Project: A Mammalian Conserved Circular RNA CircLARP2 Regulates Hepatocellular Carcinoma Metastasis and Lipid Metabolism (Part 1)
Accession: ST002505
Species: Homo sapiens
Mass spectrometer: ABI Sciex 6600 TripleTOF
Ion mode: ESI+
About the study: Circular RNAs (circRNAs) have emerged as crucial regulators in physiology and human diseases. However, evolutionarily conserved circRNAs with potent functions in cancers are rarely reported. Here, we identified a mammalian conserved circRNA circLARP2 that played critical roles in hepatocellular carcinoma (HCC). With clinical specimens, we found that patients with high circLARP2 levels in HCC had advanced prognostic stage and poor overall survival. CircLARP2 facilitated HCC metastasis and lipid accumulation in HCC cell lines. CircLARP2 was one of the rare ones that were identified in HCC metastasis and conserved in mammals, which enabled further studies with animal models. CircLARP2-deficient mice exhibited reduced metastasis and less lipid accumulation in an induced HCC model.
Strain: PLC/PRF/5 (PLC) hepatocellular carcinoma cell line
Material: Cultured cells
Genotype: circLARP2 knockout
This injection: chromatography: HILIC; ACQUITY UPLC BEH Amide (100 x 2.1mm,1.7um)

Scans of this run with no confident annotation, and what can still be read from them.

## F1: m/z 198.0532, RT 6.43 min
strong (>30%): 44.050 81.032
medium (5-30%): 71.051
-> Composition C5H13NO5P+; not identified further. This ion alone may not settle the call. Some main peaks are unassigned, so the spectrum may be mixed.

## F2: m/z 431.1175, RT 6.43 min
strong (>30%): 44.049 [C2H6N+] 62.059 [C2H8NO+] 198.051 [C5H13NO5P+] 216.067
weak (<5%): 172.001 [C2H7NO6P+] 173.014
-> Best ion formula, uncertain: C10H29N2O12P2+. Confidence 0.75.

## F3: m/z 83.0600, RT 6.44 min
strong (>30%): 42.035 [C2H4N+ loss of C2H3N]
medium (5-30%): 43.042 66.031 83.059 [C4H7N2+ precursor]
-> Composition C4H7N2+; not identified further. A better scan would help confirm this. Confidence 0.98.

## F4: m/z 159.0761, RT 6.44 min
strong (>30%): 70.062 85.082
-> Best ion formula, uncertain: C6H11N2O3+.

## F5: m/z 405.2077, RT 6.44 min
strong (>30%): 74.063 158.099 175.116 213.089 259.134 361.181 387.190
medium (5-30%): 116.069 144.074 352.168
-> Formula: undetermined. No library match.

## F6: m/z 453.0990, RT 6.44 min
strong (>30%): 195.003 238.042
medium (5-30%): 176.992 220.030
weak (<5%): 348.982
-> Best ion formula, uncertain: C10H28N2NaO12P2+. Confidence 0.77.

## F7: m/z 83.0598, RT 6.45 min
strong (>30%): 42.034 [C2H4N+ loss of C2H3N] 56.049 [C3H6N+ loss of HCN]
-> Composition C4H7N2+; not identified further. Confidence 0.99.

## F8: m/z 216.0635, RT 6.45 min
strong (>30%): 44.049 [C2H6N+ loss of C3H9O6P]
medium (5-30%): 98.983 [H4O4P+ loss of C5H11NO2]
-> Likely glycerol-3-phosphoethanolamine, NCCOP(=O)(O)OCC(O)CO (C5H14NO6P, [M+H]+). Confidence 0.77.
Candidates for C5H14NO6P [M+H]+, with the chance of each: glycerol-3-phosphoethanolamine, NCCOP(=O)(O)OCC(O)CO: 0.77; something else: 0.23
